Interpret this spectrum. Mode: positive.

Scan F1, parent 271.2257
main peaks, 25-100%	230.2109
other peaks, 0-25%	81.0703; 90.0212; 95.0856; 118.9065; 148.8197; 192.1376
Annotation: Composition C16H31O3+; not identified further. This scan alone may not settle the call. Some main peaks are unassigned, so the spectrum may be mixed. Retention 9.8 min.

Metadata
Listed for the study as a whole: Bacteria, Fungi
MS platform: Q Exactive Plus
Material: building material coupon swab
Setting: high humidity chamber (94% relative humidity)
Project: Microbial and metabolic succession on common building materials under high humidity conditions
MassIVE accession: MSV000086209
